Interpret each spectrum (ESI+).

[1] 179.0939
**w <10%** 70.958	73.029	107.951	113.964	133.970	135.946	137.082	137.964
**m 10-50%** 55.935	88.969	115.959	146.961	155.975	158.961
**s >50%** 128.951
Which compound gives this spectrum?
Likely inorganic or metal-containing ion. Confidence 0.80. Observed at 0.6 min.

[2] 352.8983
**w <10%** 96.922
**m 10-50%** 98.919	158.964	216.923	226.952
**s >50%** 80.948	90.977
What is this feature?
Likely inorganic or metal-containing ion. Confidence 0.80. Observed at 0.6 min.

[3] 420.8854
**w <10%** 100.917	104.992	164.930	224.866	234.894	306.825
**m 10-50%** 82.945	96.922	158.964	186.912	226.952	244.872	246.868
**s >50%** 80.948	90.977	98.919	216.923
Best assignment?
Likely inorganic or metal-containing ion. Confidence 0.80. Observed at 0.6 min.

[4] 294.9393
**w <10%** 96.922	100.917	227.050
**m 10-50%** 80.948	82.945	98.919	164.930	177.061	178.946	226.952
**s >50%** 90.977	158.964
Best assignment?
Likely inorganic or metal-containing ion. Confidence 0.80. Observed at 0.6 min.

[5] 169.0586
**w <10%** 110.009	124.037 [C4H7NNaO2+ loss of CH3NO]
**m 10-50%** 128.019	152.032 [C5H7NNaO3+ loss of NH3]	169.059 [C5H10N2NaO3+ (precursor)]
**s >50%** 151.048 [C5H8N2NaO2+ loss of H2O]
Best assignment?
[M+Na]+ of C5H10N2O3, probably Glutamine, NC(=O)CCC(N)C(=O)O. Likely class: Carboxylic acids and derivatives. Confidence 0.89. Observed at 0.6 min.
Ranked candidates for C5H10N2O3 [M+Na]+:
- Glutamine, NC(=O)CCC(N)C(=O)O (89%)
- none of these (11%)

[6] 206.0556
**m 10-50%** 86.097 [C5H12N+ loss of H2NaO4P]	164.930	206.056 [C5H14NNaO4P+ (precursor)]
**s >50%** 146.982 [C2H5NaO4P+ loss of C3H9N]
What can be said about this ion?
[M+Na]+ of C5H14NO4P, probably Phosphocholine, C[N+](C)(C)CCOP(=O)([O-])O. Likely class: Organic phosphoric acids and derivatives. Confidence 0.88. Observed at 0.6 min.
Ranked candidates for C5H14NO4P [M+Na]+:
- Phosphocholine, C[N+](C)(C)CCOP(=O)([O-])O (88%)
- none of these (12%)

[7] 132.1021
**w <10%** 69.070 [C5H9+ loss of CH5NO2]
**m 10-50%** 90.055 [C3H8NO2+ loss of C3H6]
**s >50%** 86.097 [C5H12N+ loss of CH2O2]
Annotation?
Tentatively Leucine, CC(C)CC(N)C(=O)O or a related isomer (C6H13NO2, [M+H]+). Likely class: Carboxylic acids and derivatives. Confidence 0.55. Observed at 0.7 min.
Ranked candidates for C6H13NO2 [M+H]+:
- Leucine, CC(C)CC(N)C(=O)O (55%)
- Isoleucine, CCC(C)C(N)C(=O)O (6%)
- none of these (39%)

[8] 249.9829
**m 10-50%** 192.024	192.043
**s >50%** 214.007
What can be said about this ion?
Mass differences fit HCl to 214.007. Tentative formulas, best first: C12H6Cl2NO+ (46% of fragment height). Observed at 0.7 min.

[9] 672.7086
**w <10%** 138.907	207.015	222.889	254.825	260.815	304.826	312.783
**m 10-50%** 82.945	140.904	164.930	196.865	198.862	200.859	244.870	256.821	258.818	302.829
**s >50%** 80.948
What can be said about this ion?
Likely inorganic or metal-containing ion. Confidence 0.65. Observed at 0.7 min.

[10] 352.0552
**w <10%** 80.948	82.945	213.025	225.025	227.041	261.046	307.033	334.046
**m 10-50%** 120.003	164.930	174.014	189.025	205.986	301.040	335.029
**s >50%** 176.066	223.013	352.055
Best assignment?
Mass differences fit NH3 to 335.029, C5H7NO3 to 223.013. Tentative formulas, best first: C12H19ClN3O3S2+ (79% of fragment height). Observed at 0.7 min.

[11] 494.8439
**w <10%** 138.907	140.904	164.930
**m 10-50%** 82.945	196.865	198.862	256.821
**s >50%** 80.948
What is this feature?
Likely inorganic or metal-containing ion. Confidence 0.80. Observed at 0.7 min.

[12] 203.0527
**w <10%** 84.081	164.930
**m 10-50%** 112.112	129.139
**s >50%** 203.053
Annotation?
Unknown. Observed at 0.7 min.

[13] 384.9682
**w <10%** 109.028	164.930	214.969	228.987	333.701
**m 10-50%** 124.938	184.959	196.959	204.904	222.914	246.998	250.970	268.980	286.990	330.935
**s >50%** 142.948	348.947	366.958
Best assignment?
Likely inorganic or metal-containing ion. Confidence 0.80. Observed at 0.8 min.

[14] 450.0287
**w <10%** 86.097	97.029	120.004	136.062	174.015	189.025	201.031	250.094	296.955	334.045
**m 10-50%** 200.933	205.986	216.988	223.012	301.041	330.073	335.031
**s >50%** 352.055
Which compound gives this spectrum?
No confident match or formula. Observed at 0.9 min.

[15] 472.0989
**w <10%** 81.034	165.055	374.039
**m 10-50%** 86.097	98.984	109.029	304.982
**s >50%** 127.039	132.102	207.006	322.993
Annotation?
Unknown. Observed at 0.9 min.

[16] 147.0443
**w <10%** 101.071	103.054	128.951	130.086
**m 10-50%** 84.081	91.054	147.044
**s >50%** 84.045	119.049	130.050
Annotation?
Mass differences fit CO to 119.049. Observed at 0.9 min.

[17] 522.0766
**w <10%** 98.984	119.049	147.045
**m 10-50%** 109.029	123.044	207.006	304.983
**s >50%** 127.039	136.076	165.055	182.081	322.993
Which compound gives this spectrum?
Unassigned. Observed at 0.9 min.

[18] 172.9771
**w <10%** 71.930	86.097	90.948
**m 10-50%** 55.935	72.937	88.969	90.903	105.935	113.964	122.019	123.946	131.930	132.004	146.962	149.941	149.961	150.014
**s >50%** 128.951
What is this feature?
Likely inorganic or metal-containing ion. Confidence 0.80. Observed at 1.0 min.

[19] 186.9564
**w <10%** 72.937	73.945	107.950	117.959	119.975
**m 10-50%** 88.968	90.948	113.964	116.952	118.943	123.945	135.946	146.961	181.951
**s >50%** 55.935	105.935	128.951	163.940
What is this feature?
Likely inorganic or metal-containing ion. Confidence 0.80. Observed at 1.2 min.

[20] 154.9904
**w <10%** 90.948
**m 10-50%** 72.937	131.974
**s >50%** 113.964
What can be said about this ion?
Likely inorganic or metal-containing ion. Confidence 0.80. Observed at 1.2 min.

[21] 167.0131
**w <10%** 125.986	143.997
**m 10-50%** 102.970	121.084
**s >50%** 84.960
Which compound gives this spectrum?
Likely inorganic or metal-containing ion. Confidence 0.80. Observed at 1.2 min.

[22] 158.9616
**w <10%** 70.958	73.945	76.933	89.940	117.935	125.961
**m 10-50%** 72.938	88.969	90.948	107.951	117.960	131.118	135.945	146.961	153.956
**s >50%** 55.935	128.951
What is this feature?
Likely inorganic or metal-containing ion. Confidence 0.80. Observed at 1.3 min.

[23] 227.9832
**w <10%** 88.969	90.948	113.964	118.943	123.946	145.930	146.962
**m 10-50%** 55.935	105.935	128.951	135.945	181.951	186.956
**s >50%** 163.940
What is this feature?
Likely inorganic or metal-containing ion. Confidence 0.80. Observed at 1.5 min.

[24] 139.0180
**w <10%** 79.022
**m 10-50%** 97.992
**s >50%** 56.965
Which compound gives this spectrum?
Likely calcium adduct ion: CaC4H7N2O+. This scan alone may not settle the call. Confidence 0.91. Observed at 1.5 min.

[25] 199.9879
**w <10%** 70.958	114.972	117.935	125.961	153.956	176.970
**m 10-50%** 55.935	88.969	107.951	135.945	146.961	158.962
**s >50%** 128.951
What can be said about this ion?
Likely inorganic or metal-containing ion. Confidence 0.80. Observed at 1.6 min.

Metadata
Organism or sample type: Mus musculus
Acquired on: Q Exactive
Preparation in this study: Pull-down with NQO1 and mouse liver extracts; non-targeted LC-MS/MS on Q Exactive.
Sample: material: liver extract
Study: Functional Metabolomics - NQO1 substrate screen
